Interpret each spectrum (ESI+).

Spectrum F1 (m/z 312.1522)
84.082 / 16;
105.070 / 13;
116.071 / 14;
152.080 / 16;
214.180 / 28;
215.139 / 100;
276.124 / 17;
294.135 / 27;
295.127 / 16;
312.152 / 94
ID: Precursor loses NH3 to 295.127. Low-mass fragments fit 116.071 C5H10NO2+, 105.070 C8H9+, 84.082 C5H10N+. Candidate ion formulas, none certain: C12H23N3NaO5+ (score 0.12, explains 69%). tR 2.9 min.

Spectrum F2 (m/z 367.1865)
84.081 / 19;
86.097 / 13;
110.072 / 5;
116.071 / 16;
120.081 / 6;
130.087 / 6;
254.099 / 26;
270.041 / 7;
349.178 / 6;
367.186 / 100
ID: Low-mass fragments fit 116.071 C5H10NO2+, 86.097 C5H12N+, 84.081 C5H10N+. tR 2.9 min.

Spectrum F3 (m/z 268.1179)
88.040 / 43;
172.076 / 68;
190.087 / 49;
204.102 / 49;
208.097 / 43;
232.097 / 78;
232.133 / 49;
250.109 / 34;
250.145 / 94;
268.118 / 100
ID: Precursor loses H2O to 250.109, 2 H2O to 232.097, C2H4O2 to 208.097, CH2O2 + H2O to 204.102. Likely formula C13H17NO5 ([M+H]+, ion C13H18NO5+). Class: Carboxylic acids and derivatives. Estimated probability 0.91. tR 2.9 min.

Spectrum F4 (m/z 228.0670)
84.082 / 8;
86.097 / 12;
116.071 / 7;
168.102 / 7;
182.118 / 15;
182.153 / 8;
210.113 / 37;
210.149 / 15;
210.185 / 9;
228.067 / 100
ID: Unassigned. tR 2.9 min.

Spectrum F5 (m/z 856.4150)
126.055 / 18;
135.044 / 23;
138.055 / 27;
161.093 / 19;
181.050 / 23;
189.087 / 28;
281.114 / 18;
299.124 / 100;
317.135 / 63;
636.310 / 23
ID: Low-mass fragments fit 161.093 C6H13N2O3+, 126.055 C6H8NO2+. tR 3.1 min.

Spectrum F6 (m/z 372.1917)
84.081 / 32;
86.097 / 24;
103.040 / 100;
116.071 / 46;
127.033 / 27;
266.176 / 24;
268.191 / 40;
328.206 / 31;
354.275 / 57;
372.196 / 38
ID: Low-mass fragments fit 116.071 C5H10NO2+, 103.040 C4H7O3+, 84.081 C5H10N+. tR 3.3 min.

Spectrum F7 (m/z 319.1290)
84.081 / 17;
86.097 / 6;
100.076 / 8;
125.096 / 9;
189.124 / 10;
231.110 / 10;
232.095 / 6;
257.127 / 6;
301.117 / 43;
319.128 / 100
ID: Low-mass fragments fit 125.096 C8H13O+, 100.076 C5H10NO+, 84.081 C5H10N+. tR 3.5 min.

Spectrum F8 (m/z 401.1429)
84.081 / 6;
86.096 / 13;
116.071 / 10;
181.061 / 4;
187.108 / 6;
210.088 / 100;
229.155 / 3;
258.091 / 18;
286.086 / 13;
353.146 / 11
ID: Low-mass fragments fit 116.071 C5H10NO2+, 86.096 C5H12N+, 84.081 C5H10N+. tR 3.5 min.

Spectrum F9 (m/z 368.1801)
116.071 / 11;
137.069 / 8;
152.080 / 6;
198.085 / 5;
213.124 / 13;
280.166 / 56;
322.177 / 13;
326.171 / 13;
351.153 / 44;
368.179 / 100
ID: Precursor loses NH3 to 351.153, C2H2O to 326.171. Likely formula C15H27N3O6 ([M+Na]+, ion C15H27N3NaO6+). Class: Carboxylic acids and derivatives. Another ion of the same compound would help confirm this. Estimated probability 0.88. tR 3.7 min.

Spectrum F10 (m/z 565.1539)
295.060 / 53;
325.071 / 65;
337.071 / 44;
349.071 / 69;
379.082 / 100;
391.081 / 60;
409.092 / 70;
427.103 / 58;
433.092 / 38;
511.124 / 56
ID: Precursor loses 3 H2O to 511.124. Composition C26H29O14+; not identified further. Class: Flavonoids. Estimated probability 1.00. tR 3.7 min.

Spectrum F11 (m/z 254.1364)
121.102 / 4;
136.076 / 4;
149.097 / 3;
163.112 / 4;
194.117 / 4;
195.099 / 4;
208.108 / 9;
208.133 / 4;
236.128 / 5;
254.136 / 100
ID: Precursor loses C2H4O2 to 194.117. tR 3.9 min.

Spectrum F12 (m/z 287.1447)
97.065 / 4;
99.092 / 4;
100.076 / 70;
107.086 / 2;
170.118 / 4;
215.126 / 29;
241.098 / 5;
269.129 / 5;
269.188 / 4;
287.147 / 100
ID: Low-mass fragments fit 100.076 C5H10NO+, 99.092 C5H11N2+, 97.065 C6H9O+. tR 3.9 min.

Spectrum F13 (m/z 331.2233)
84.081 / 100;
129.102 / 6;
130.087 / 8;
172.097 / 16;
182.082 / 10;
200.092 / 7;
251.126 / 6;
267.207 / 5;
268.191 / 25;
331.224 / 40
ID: Likely formula C16H30N2O5 ([M+H]+, ion C16H31N2O5+). Estimated probability 0.92. tR 3.9 min.
Candidates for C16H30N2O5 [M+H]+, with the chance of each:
- NCCCCC(NC(=O)CCCCCCCCC(=O)O)C(=O)O (in silico), p=0.10
- NC(CCCCNC(=O)CCCCCCCCC(=O)O)C(=O)O (in silico), p=0.09
- none of these, p=0.81

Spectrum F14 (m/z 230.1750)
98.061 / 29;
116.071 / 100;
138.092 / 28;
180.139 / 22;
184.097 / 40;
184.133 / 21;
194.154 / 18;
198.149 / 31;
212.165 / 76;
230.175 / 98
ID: Precursor loses H2O to 212.165, CH4O to 198.149, 2 H2O to 194.154, C2H6O to 184.133. Fragment formulas: 212.165 C12H22NO2+, 198.149 C11H20NO2+, 116.071 C5H10NO2+. Likely formula C12H23NO3 ([M+H]+, ion C12H24NO3+). Estimated probability 0.78. tR 4.0 min.

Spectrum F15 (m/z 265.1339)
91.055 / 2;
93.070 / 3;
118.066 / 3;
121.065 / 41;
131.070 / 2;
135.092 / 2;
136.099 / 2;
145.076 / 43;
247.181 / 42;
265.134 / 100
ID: Likely formula C17H16N2O ([M+H]+, ion C17H17N2O+). Estimated probability 0.87. tR 4.2 min.
Candidates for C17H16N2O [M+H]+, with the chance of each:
- Oc1ccc(CCN=Cc2c[nH]c3ccccc23)cc1 (in silico), p=0.13
- none of these, p=0.87

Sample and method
Organism or sample type: Mus musculus
Acquired on: Q Exactive
Study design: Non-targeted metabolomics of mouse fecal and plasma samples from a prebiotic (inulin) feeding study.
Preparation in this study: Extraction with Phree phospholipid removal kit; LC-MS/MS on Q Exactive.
Treatment: inulin prebiotic
Material: feces
Extract: Phree phospholipid removal kit
Dataset: Plasma and Fecal Samples
Tags: metabolomics, plasma
Repository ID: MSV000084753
